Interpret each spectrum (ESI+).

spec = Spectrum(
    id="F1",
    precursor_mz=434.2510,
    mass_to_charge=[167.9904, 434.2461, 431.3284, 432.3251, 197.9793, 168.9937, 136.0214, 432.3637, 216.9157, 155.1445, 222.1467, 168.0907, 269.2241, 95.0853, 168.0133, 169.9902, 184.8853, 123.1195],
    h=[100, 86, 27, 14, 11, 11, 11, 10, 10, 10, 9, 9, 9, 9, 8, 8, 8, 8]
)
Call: Fragments with one fitting formula: 155.1445 C10H19O+. tR 14.2 min.

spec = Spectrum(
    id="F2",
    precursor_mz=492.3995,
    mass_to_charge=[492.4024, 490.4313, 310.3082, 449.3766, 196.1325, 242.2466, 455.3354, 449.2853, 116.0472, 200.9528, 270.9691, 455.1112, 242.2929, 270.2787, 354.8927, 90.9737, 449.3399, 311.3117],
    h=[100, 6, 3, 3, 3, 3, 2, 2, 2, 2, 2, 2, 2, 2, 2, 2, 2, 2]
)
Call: No confident match or formula. tR 14.3 min.

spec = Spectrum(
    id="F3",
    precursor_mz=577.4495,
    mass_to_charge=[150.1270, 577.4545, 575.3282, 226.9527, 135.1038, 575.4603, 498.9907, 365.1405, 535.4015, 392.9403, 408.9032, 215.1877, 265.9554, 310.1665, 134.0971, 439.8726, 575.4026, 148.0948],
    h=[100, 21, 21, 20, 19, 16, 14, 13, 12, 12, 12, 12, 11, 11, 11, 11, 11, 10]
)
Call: Losses from the precursor: C3H6 to 535.4015. Fragments with one fitting formula: 148.0948 C6H14NO3+. tR 14.5 min.

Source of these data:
Organism: Actinomyces meyeri
Mass spectrometer: maXis
Sample metadata: material: biofilm extract
Study: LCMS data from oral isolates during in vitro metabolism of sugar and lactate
Keywords: oral bacteria
Repository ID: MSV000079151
